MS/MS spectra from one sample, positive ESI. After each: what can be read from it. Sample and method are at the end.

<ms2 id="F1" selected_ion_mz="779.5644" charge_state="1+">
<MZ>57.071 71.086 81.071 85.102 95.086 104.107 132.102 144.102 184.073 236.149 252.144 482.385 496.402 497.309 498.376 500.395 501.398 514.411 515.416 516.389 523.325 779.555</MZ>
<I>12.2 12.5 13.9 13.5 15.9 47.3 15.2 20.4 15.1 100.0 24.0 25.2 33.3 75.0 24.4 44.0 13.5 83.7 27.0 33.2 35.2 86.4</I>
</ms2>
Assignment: By mass alone: 144.102 C7H14NO2+, 104.107 C5H14NO+, 95.086 C7H11+, 85.102 C6H13+, 81.071 C6H9+, 71.086 C5H11+. Possible markers: 104.107 (choline). Elutes at 8.4 min.

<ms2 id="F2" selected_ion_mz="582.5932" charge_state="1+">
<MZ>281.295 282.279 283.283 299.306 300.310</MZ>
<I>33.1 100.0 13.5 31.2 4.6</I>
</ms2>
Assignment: Best ion formula, uncertain: C36H76N3O2+. Elutes at 8.4 min.

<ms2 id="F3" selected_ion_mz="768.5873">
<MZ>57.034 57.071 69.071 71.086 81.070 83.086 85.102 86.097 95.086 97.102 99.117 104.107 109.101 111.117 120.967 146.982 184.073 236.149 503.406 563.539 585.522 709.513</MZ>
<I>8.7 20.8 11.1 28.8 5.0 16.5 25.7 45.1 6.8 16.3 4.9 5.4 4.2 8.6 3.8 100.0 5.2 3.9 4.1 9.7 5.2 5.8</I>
<ann>"C3H5O+" "C4H9+" "C5H9+" "C5H11+" "C6H9+" "C6H11+" "C6H13+" "C5H12N+" "C7H11+" "C7H13+" "C7H15+" "C5H14NO+" "C8H13+" "C8H15+" "" "C2H5NaO4P+" "" "" "" "C35H72NaO3+" "C37H70NaO3+" ""</ann>
</ms2>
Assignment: Best ion formula, uncertain: C42H84NNaO7P+. Likely class: Glycerophospholipids. Elutes at 8.4 min.

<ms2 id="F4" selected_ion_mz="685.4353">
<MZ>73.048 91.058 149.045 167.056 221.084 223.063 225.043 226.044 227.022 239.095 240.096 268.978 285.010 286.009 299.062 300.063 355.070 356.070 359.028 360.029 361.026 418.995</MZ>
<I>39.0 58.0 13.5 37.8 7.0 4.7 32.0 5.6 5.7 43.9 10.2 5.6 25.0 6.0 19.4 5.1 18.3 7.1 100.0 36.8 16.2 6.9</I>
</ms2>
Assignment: Reads as siloxane background ion. A better scan would help confirm this. Elutes at 8.4 min.

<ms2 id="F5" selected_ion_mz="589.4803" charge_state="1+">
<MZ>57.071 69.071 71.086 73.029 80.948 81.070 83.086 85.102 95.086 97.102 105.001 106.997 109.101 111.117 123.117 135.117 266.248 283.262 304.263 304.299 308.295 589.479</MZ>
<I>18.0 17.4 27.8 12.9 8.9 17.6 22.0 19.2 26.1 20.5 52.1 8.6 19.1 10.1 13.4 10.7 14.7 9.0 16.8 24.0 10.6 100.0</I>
<ann>"C4H9+" "C5H9+" "C5H11+" "C3H5O2+" "" "C6H9+" "C6H11+" "C6H13+" "C7H11+" "C7H13+" "" "" "C8H13+" "C8H15+" "" "C10H15+" "" "" "" "" "" "precursor"</ann>
</ms2>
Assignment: Best ion formula, uncertain: C35H66NaO5+. Likely class: Glycerolipids. Elutes at 8.4 min.

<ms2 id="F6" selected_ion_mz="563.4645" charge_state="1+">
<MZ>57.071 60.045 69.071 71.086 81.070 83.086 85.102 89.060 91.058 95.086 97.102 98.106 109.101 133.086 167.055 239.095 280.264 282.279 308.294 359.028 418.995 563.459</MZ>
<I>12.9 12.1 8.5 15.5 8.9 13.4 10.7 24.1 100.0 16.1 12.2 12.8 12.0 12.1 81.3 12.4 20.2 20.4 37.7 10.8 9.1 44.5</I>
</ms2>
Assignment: Best ion formula, uncertain: C33H64NaO5+. Much of the strong signal is not assigned to this ion. Elutes at 8.4 min.

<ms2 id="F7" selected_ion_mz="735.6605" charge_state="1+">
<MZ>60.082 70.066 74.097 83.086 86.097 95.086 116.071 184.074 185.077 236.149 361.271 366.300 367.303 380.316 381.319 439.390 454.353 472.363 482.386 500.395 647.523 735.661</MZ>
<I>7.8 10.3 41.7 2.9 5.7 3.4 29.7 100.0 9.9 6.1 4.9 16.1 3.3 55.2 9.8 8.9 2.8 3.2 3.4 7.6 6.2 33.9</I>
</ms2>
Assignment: By mass alone: 116.071 C5H10NO2+, 86.097 C5H12N+, 74.097 C4H12N+, 70.066 C4H8N+. Elutes at 8.4 min.

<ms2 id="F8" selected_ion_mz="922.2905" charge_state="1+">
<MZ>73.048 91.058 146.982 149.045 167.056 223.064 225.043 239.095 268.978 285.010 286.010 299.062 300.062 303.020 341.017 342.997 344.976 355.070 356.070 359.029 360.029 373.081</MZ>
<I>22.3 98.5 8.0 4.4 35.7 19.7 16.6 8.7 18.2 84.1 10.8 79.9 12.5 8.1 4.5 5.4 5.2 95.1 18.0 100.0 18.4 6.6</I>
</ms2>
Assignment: Reads as siloxane background ion. Elutes at 8.5 min.

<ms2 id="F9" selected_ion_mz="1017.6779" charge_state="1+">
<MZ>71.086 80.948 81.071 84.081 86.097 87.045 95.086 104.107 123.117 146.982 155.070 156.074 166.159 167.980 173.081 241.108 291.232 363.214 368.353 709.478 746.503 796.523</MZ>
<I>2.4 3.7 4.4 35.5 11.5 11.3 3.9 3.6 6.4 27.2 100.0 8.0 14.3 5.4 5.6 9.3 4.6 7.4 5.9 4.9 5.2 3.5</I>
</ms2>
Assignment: By mass alone: 166.159 C11H20N+, 155.070 C8H11O3+, 87.045 C4H7O2+, 86.097 C5H12N+, 84.081 C5H10N+. Possible markers: 84.081 (lysine or pipecolate immonium). Elutes at 8.5 min.

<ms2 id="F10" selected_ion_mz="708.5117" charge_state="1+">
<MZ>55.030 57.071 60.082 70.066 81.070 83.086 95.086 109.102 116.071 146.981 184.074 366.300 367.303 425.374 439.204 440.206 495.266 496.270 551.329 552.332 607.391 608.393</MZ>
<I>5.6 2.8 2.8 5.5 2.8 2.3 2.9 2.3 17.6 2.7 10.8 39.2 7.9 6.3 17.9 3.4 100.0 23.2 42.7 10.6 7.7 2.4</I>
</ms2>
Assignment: By mass alone: 116.071 C5H10NO2+, 70.066 C4H8N+. Elutes at 8.5 min.

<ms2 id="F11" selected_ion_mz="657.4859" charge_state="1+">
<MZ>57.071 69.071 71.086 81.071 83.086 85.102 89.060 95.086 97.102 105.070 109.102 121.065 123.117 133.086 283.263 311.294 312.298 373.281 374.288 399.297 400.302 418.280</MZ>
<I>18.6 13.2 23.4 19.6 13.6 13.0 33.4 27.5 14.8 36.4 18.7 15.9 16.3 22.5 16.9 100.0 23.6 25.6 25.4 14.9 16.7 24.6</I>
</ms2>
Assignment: By mass alone: 133.086 C6H13O3+, 121.065 C8H9O+, 109.102 C8H13+, 105.070 C8H9+, 97.102 C7H13+, 95.086 C7H11+, 89.060 C4H9O2+, 85.102 C6H13+, 83.086 C6H11+, 57.071 C4H9+. Possible markers: 133.086 (polyethylene glycol unit), 89.060 (polyethylene glycol unit). Elutes at 8.5 min.

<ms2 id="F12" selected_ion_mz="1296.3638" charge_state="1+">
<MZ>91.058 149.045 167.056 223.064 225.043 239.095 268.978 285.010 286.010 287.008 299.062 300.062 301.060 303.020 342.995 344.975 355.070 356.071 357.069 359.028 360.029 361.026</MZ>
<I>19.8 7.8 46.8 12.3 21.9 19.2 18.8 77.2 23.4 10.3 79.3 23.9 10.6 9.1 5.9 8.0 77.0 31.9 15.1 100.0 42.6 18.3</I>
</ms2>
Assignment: Reads as siloxane background ion. Elutes at 8.5 min.

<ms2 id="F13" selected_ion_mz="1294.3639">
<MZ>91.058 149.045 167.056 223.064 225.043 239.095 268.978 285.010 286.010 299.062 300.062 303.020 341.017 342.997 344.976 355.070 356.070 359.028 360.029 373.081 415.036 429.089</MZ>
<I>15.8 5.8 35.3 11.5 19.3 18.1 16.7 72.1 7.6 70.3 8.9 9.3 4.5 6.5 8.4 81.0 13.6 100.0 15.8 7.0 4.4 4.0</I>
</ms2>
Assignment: Reads as siloxane background ion. Elutes at 8.5 min.

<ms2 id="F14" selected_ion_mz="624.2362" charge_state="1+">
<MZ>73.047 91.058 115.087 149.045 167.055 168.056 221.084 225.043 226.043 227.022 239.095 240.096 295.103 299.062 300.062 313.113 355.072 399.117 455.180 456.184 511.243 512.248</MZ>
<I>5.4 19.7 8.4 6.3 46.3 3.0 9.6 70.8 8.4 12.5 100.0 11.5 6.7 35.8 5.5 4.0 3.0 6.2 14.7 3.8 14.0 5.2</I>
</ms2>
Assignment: Reads as siloxane background ion. Elutes at 8.5 min.

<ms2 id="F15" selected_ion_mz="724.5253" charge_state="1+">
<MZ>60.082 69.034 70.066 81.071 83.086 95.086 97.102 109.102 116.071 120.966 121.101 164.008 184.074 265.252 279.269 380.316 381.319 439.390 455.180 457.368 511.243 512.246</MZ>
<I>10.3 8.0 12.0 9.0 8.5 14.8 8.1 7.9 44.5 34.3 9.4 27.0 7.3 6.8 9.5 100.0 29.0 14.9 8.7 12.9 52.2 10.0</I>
<ann>"C3H10N+" "C4H5O+" "C4H8N+" "C6H9+" "C6H11+" "C7H11+" "C7H13+" "C8H13+" "C5H10NO2+" "" "C9H13+" "C2H8NNaO4P+" "" "C18H33O+" "C19H35O+" "C23H42NO3+" "" "" "" "C28H50NaO3+" "" ""</ann>
</ms2>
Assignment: Probably PE O-34:2, C39H76NO7P, as [M+Na]+. Another ion of the same compound would help confirm this. Elutes at 8.6 min.

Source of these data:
Sample origin: Mus musculus
Instrument: Q Exactive Plus
Study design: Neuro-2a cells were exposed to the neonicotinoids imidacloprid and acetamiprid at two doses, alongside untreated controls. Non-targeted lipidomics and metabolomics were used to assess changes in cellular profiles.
Strain: Neuro-2a
Treatment: acetamiprid
Material: cells
Data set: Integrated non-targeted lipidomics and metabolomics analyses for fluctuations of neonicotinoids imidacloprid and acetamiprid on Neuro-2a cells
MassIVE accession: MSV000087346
